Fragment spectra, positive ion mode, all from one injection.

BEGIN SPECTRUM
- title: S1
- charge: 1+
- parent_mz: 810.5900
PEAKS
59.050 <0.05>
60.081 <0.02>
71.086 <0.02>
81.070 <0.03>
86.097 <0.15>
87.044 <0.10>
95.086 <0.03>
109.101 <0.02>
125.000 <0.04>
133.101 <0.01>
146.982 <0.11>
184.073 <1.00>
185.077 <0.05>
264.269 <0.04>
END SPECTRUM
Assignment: Small ions: 87.044 C4H7O2+, 86.097 C5H12N+. Eluted at 450 s.

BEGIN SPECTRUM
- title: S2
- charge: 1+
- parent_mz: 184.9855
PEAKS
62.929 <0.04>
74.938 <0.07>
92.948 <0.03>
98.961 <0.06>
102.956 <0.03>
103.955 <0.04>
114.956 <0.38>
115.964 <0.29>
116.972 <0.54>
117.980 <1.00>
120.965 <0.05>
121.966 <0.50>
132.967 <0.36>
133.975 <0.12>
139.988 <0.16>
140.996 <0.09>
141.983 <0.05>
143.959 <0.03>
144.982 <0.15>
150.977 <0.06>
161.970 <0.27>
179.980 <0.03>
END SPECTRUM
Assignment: Reads as inorganic or metal-containing ion. Eluted at 451 s.

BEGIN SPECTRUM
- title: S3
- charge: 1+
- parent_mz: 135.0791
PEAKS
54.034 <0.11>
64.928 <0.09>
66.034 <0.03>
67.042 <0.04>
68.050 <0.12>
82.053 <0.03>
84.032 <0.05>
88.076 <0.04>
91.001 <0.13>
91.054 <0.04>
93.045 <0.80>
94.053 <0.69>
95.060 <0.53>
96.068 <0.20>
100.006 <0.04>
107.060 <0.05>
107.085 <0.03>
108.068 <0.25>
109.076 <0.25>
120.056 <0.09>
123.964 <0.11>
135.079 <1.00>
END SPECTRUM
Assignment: Mass differences fit HCN to 108.068. Small ions: 107.060 C6H7N2+, 95.060 C5H7N2+, 93.045 C5H5N2+, 91.054 C7H7+, 68.050 C4H6N+. Eluted at 451 s.

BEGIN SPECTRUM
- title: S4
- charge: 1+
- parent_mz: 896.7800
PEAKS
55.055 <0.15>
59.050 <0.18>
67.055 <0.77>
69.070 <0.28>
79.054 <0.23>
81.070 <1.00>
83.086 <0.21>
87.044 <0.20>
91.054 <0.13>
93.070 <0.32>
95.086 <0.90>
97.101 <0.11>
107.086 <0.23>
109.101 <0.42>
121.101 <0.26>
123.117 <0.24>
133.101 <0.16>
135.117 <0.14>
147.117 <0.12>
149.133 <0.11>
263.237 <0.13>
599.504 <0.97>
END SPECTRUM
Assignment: Small ions: 149.133 C11H17+, 147.117 C11H15+, 135.117 C10H15+, 123.117 C9H15+, 109.101 C8H13+, 107.086 C8H11+, 97.101 C7H13+, 95.086 C7H11+, 93.070 C7H9+, 91.054 C7H7+, 87.044 C4H7O2+, 83.086 C6H11+, 81.070 C6H9+, 79.054 C6H7+, 69.070 C5H9+, 67.055 C5H7+, 59.050 C3H7O+, 55.055 C4H7+. Eluted at 451 s.

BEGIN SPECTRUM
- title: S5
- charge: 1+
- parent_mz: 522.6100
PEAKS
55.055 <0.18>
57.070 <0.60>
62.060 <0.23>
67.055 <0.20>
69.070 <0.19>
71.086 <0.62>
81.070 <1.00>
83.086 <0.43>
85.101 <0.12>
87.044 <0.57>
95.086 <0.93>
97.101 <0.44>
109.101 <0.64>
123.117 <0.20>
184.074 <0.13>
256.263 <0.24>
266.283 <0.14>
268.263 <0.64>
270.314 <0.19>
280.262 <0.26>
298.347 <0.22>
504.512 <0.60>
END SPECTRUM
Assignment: Small ions: 123.117 C9H15+, 109.101 C8H13+, 97.101 C7H13+, 95.086 C7H11+, 87.044 C4H7O2+, 85.101 C6H13+, 83.086 C6H11+, 81.070 C6H9+, 71.086 C5H11+, 69.070 C5H9+, 67.055 C5H7+, 62.060 C2H8NO+, 57.070 C4H9+, 55.055 C4H7+. Eluted at 452 s.

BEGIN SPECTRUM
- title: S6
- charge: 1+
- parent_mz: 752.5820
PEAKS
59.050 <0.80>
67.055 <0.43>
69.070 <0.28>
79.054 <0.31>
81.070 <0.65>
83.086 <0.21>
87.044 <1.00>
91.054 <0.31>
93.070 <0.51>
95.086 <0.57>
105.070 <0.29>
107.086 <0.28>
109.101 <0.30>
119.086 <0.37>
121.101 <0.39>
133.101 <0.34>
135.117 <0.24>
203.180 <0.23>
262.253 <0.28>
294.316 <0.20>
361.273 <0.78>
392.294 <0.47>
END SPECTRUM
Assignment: Tentative composition C47H78NO6+. A better scan would help confirm this. Eluted at 454 s.
Assigned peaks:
m/z 392.294 C27H38NO+
m/z 361.273 C23H37O3+
m/z 294.316 C20H40N+
m/z 262.253 C18H32N+
m/z 203.180 C15H23+
m/z 135.117 C10H15+
m/z 119.086 C9H11+
m/z 109.101 C8H13+
m/z 107.086 C8H11+
m/z 105.070 C8H9+
m/z 95.086 C7H11+
m/z 93.070 C7H9+
m/z 91.054 C7H7+
m/z 87.044 C4H7O2+
m/z 83.086 C6H11+
m/z 81.070 C6H9+
m/z 79.054 C6H7+
m/z 69.070 C5H9+
m/z 67.055 C5H7+
m/z 59.050 C3H7O+

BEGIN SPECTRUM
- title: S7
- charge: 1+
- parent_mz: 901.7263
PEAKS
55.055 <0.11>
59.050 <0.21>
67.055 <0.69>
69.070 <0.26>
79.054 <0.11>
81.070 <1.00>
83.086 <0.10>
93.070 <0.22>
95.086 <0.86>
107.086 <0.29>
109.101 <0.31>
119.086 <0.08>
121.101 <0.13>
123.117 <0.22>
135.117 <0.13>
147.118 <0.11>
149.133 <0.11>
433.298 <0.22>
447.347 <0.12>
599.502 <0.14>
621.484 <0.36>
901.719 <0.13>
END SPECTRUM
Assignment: Tentative composition C57H98NaO6+. Eluted at 455 s.
Assigned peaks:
m/z 901.719 C57H98NaO6+ precursor
m/z 433.298 C26H41O5+
m/z 149.133 C11H17+
m/z 147.118 C11H15+
m/z 135.117 C10H15+
m/z 123.117 C9H15+
m/z 119.086 C9H11+
m/z 109.101 C8H13+
m/z 107.086 C8H11+
m/z 95.086 C7H11+
m/z 93.070 C7H9+
m/z 83.086 C6H11+
m/z 81.070 C6H9+
m/z 79.054 C6H7+
m/z 69.070 C5H9+
m/z 67.055 C5H7+
m/z 59.050 C3H7O+
m/z 55.055 C4H7+

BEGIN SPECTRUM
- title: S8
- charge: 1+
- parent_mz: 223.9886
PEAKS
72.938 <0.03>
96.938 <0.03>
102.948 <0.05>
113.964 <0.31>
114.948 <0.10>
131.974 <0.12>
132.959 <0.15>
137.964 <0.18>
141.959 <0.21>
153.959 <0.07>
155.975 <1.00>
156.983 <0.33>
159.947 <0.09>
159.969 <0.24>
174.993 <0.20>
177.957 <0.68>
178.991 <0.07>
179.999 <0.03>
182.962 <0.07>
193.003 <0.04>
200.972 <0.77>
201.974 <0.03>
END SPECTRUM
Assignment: Reads as inorganic or metal-containing ion. Eluted at 459 s.

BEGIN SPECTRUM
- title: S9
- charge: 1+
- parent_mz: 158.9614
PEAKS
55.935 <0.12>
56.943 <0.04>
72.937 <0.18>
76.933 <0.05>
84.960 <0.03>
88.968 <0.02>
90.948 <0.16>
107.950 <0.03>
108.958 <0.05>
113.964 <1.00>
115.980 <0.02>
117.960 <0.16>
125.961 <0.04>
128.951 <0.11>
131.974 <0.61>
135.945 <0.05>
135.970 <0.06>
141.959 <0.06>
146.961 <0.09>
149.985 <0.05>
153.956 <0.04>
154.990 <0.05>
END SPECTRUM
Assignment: Reads as inorganic or metal-containing ion. Eluted at 468 s.

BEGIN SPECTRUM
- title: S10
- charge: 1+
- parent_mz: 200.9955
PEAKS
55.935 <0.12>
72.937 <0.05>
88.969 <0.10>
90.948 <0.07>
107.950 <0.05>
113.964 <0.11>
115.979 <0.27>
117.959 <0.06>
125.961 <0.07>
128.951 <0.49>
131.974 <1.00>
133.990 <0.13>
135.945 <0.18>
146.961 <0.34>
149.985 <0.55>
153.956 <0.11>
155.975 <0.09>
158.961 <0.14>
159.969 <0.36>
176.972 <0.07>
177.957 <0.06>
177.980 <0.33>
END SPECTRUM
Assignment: Reads as inorganic or metal-containing ion. Eluted at 470 s.

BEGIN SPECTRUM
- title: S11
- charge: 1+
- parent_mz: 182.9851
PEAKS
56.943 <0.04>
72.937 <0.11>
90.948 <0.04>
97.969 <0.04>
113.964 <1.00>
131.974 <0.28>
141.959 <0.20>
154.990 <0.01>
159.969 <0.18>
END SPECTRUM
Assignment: Reads as inorganic or metal-containing ion. Eluted at 470 s.

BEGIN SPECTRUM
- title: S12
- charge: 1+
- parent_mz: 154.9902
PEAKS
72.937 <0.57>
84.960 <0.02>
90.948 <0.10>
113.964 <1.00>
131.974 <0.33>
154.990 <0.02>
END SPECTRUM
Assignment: Reads as inorganic or metal-containing ion. Eluted at 472 s.

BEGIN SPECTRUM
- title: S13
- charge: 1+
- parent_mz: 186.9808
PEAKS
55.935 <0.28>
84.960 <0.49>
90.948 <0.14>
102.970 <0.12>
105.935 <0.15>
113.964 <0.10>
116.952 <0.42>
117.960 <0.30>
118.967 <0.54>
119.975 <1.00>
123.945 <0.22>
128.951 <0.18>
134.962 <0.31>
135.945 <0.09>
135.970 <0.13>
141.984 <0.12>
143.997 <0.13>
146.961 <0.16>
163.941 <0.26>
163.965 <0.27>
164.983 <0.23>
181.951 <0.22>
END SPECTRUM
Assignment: Reads as inorganic or metal-containing ion. Eluted at 474 s.

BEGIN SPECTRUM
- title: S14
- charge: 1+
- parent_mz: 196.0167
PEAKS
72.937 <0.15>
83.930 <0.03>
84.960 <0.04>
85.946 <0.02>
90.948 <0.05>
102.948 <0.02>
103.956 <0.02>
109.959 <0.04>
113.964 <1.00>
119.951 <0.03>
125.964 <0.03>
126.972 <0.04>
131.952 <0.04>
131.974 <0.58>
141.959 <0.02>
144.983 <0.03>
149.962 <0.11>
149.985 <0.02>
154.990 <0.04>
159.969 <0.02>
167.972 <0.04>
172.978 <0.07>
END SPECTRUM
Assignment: Reads as inorganic or metal-containing ion. Eluted at 476 s.

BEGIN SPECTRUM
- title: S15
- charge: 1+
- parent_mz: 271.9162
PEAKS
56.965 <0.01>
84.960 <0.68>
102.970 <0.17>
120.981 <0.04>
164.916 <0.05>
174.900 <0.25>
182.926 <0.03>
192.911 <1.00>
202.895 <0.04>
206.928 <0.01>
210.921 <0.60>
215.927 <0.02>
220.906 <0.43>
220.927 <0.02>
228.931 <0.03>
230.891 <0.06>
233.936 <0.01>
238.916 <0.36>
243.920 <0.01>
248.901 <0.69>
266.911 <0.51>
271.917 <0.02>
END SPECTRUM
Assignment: Reads as inorganic or metal-containing ion. Eluted at 476 s.

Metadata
Organism or sample type: Homo sapiens
Instrument: Q Exactive
Material: nasal cavity
Clinical group: healthy
Method: C18 positive ESI, Q Exactive
Extract: ethanol-water (9:1)
Title: Amerindians UrbanizationGradient
Keywords: feces, urine, skin, urban
